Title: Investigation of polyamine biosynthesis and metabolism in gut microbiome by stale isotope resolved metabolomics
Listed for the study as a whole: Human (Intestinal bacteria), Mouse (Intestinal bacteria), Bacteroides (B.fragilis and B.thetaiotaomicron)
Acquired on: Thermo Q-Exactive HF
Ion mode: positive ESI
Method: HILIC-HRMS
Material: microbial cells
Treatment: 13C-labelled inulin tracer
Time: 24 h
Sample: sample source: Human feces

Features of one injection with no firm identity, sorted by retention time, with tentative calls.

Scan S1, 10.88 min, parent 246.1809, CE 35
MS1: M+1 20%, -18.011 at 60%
246.1810,1.00 (C11H24N3O3+ precursor)
229.1544,0.54 (C11H21N2O3+)
112.1124,0.31 (C7H14N+)
172.0968,0.28 (C8H14NO3+)
58.0660,0.19 (C3H8N+)
72.0815,0.16 (C4H10N+)
129.1387,0.16 (C7H17N2+)
154.0861,0.15 (C8H12NO2+)
146.1651,0.13 (C7H20N3+)
84.0814,0.12 (C5H10N+)
70.0658,0.08 (C4H8N+)
230.1582,0.06
189.1231,0.06 (C8H17N2O3+)
100.0396,0.05 (C4H6NO2+)
116.0707,0.04 (C5H10NO2+)
211.1443,0.03 (C11H19N2O2+)
75.0922,0.03 (C3H11N2+)
228.1699,0.03
173.0997,0.02
136.0618,0.02
132.0770,0.02
101.0235,0.02
201.1234,0.02
115.0866,0.02
155.0897,0.01
-> [M+H]+ of C11H23N3O3, probably N8-succinylspermidine, NCCCNCCCCNC(=O)CCC(=O)O. Likely class: Carboxylic acids and derivatives.
Candidates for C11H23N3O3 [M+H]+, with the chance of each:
- N8-succinylspermidine, NCCCNCCCCNC(=O)CCC(=O)O 0.76
- not listed 0.24

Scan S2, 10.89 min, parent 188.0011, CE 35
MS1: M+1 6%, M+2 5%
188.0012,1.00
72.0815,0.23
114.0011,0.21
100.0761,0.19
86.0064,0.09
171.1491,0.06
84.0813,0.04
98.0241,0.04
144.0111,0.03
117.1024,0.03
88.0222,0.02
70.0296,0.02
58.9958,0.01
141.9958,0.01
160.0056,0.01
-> Ion formula probably C6H6NO4S+. A better scan would help confirm this.

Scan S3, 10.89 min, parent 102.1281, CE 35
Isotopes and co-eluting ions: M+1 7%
102.1281,1.00 (C6H16N+ precursor)
74.0971,0.11 (C4H12N+)
58.0660,0.04 (C3H8N+)
72.0815,0.02 (C4H10N+)
-> [M+H]+ of C6H15N, probably Triethylamine, CCN(CC)CC. Likely class: Organonitrogen compounds.
Candidates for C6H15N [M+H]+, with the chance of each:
- Triethylamine, CCN(CC)CC 0.77
- not listed 0.23

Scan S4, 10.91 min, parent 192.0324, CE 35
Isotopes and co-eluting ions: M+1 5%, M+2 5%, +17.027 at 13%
146.0270,1.00 (C5H8NO2S+)
100.0220,0.29 (C4H6NS+)
88.0398,0.29 (C3H6NO2+)
105.0008,0.15 (C3H5O2S+)
192.0324,0.13 (C6H10NO4S+ precursor)
86.9905,0.12 (C3H3OS+)
58.9958,0.08 (C2H3S+)
59.0500,0.04 (C3H7O+)
129.0007,0.03
175.0060,0.03
147.0309,0.03
130.0501,0.02
-> [M+H]+ of C6H9NO4S; best candidate, uncertain: 2-methyl-1,3-thiazolidine-2,4-dicarboxylic acid, CC1(C(=O)O)NC(C(=O)O)CS1. Likely class: Carboxylic acids and derivatives.
Candidates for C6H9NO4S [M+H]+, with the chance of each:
- 2-methyl-1,3-thiazolidine-2,4-dicarboxylic acid, CC1(C(=O)O)NC(C(=O)O)CS1 0.50
- 2-(carboxymethyl)-1,3-thiazolidine-4-carboxylic acid, O=C(O)CC1NC(C(=O)O)CS1 0.08
- 2-methyl-1,3-thiazolidine-2,5-dicarboxylic acid, CC1(C(=O)O)NCC(C(=O)O)S1 0.05
- thiomorpholine-3,5-dicarboxylic acid, O=C(O)C1CSCC(C(=O)O)N1 0.04
- not listed 0.33

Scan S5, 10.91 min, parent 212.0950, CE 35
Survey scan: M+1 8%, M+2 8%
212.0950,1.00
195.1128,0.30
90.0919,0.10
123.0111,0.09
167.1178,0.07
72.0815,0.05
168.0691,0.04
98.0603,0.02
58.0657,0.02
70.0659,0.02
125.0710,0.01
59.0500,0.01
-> Ion C7H18NO4S+, likely [M+H]+ of C7H17NO4S; structure open.

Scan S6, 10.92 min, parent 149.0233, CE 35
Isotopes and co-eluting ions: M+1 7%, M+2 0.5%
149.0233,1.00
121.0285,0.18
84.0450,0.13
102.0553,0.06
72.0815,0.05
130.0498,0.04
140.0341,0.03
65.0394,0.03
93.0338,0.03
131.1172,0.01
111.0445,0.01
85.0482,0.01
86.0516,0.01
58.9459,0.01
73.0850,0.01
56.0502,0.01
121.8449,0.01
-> Composition C8H5O3+; not identified further. Possibly formed in the source.

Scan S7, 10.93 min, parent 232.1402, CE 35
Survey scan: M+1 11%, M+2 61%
232.1402,1.00 (C8H18N5O3+ precursor)
70.0659,0.64 (C4H8N+)
215.1139,0.26 (C8H15N4O3+)
116.0708,0.25 (C5H10NO2+)
173.0922,0.23 (C7H13N2O3+)
158.0924,0.21 (C6H12N3O2+)
60.0564,0.19
175.1194,0.17 (C6H15N4O2+)
100.0509,0.15 (C3H6N3O+)
172.1076,0.12 (C7H14N3O2+)
115.0867,0.10 (C5H11N2O+)
198.0874,0.10
112.0871,0.09 (C5H10N3+)
156.0654,0.03
197.1034,0.03 (C8H13N4O2+)
72.0815,0.03 (C4H10N+)
84.0814,0.03 (C5H10N+)
140.0809,0.02
86.0969,0.02
127.0870,0.02
57.0342,0.02
105.9090,0.02
-> Tentatively Gly-Arg, N=C(N)NCCCC(NC(=O)CN)C(=O)O or a related isomer (C8H17N5O3, [M+H]+). Likely class: Carboxylic acids and derivatives.
Candidates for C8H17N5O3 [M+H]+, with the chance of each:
- Gly-Arg, N=C(N)NCCCC(NC(=O)CN)C(=O)O 0.65
- Arginylglycine, N=C(N)NCCCC(N)C(=O)NCC(=O)O 0.03
- not listed 0.32

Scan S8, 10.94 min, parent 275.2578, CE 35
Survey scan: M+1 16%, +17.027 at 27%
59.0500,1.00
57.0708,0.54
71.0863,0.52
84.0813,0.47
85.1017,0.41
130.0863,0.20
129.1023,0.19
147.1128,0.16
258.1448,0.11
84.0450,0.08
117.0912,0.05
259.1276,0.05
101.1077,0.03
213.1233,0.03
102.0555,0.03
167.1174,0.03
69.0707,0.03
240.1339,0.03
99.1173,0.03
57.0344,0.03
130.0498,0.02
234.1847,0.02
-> Low-mass fragments fit 85.1017 C6H13+.

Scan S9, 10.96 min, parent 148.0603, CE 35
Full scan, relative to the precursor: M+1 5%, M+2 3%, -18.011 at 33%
84.0450,1.00 (C4H6NO+)
72.0815,0.39
102.0554,0.36 (C4H8NO2+)
121.0287,0.34
130.0498,0.31 (C5H8NO3+)
130.1138,0.28
131.1176,0.13
148.0602,0.08 (C5H10NO4+ precursor)
114.1192,0.06
65.0395,0.03
130.0857,0.03
89.0706,0.03
84.0811,0.03
56.0504,0.02
101.0175,0.02
-> [M+H]+ of C5H9NO4, probably glutamic acid, NC(CCC(=O)O)C(=O)O. Likely class: Carboxylic acids and derivatives.
Candidates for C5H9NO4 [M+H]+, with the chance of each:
- glutamic acid, NC(CCC(=O)O)C(=O)O 0.72
- 4-amino-4-formyloxybutanoic acid, NC(CCC(=O)O)OC=O 0.05
- 4,5-dihydroxypyrrolidine-2-carboxylic acid, O=C(O)C1CC(O)C(O)N1 0.03
- not listed 0.20

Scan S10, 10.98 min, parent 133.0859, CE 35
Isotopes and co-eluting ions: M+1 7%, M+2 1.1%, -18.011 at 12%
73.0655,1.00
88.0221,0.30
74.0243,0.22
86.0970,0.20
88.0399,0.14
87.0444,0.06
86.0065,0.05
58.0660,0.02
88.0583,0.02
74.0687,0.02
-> Precursor loses C2H4O2 to 73.0655. Low-mass fragments fit 88.0399 C3H6NO2+, 87.0444 C4H7O2+, 74.0243 C2H4NO2+.

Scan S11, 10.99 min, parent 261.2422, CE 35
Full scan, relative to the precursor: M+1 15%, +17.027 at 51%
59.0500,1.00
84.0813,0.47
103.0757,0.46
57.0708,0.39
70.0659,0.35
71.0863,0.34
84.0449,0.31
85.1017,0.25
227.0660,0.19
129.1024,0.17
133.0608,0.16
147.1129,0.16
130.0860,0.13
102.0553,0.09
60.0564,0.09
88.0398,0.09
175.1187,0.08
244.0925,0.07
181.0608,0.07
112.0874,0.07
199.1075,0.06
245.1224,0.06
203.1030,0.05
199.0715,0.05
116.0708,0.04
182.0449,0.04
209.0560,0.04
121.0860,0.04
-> Low-mass fragments fit 103.0757 C5H11O2+, 85.1017 C6H13+.

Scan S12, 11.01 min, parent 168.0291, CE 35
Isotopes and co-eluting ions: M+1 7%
168.0291,1.00 (C7H6NO4+ precursor)
140.0342,0.94 (C6H6NO3+)
94.0291,0.05 (C5H4NO+)
112.0394,0.04 (C5H6NO2+)
141.0376,0.04
-> [M+H]+ of C7H5NO4; best candidate, uncertain: 2,6-Pyridinedicarboxylic acid, O=C(O)c1cccc(C(=O)O)n1. Likely class: Pyridines and derivatives.
Candidates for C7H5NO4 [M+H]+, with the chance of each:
- 2,6-Pyridinedicarboxylic acid, O=C(O)c1cccc(C(=O)O)n1 0.52
- 6-formyl-5-hydroxypyridine-2-carboxylic acid, O=Cc1nc(C(=O)O)ccc1O 0.05
- 6-formyl-4-oxo-1H-pyridine-2-carboxylic acid, O=Cc1cc(=O)cc(C(=O)O)[nH]1 0.03
- not listed 0.40

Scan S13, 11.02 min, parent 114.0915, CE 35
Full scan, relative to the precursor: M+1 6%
114.0916,1.00 (C6H12NO+ precursor)
69.0706,0.04 (C5H9+)
79.0548,0.04 (C6H7+)
96.0812,0.04 (C6H10N+)
97.0650,0.02 (C6H9O+)
68.0502,0.01 (C4H6N+)
-> [M+H]+ of C6H11NO, probably Caprolactam, OC1=NCCCCC1.
Candidates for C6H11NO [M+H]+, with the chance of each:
- Caprolactam, OC1=NCCCCC1 0.72
- not listed 0.28

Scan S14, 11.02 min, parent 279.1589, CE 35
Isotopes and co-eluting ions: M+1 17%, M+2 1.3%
149.0233,1.00 (C8H5O3+)
57.0707,0.06 (C4H9+)
150.0265,0.04
59.0500,0.02
-> Tentatively Dibutyl phthalate, CCCCOC(=O)c1ccccc1C(=O)OCCCC or a related isomer (C16H22O4, [M+H]+). Likely class: Benzene and substituted derivatives.
Candidates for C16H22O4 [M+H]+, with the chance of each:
- Dibutyl phthalate, CCCCOC(=O)c1ccccc1C(=O)OCCCC 0.55
- Diisobutyl phthalate, CC(C)COC(=O)c1ccccc1C(=O)OCC(C)C 0.11
- not listed 0.34

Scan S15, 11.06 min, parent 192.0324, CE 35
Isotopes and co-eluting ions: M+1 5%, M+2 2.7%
146.0270,1.00 (C5H8NO2S+)
100.0219,0.33 (C4H6NS+)
88.0398,0.28 (C3H6NO2+)
105.0008,0.17 (C3H5O2S+)
86.9905,0.13 (C3H3OS+)
192.0323,0.12 (C6H10NO4S+ precursor)
58.9958,0.11 (C2H3S+)
175.0063,0.04
59.0500,0.04
147.0306,0.03
129.0010,0.03
-> [M+H]+ of C6H9NO4S; best candidate, uncertain: 2-methyl-1,3-thiazolidine-2,4-dicarboxylic acid, CC1(C(=O)O)NC(C(=O)O)CS1. Likely class: Carboxylic acids and derivatives.
Candidates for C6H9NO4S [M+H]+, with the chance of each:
- 2-methyl-1,3-thiazolidine-2,4-dicarboxylic acid, CC1(C(=O)O)NC(C(=O)O)CS1 0.50
- 2-(carboxymethyl)-1,3-thiazolidine-4-carboxylic acid, O=C(O)CC1NC(C(=O)O)CS1 0.08
- 2-methyl-1,3-thiazolidine-2,5-dicarboxylic acid, CC1(C(=O)O)NCC(C(=O)O)S1 0.05
- thiomorpholine-3,5-dicarboxylic acid, O=C(O)C1CSCC(C(=O)O)N1 0.04
- not listed 0.33
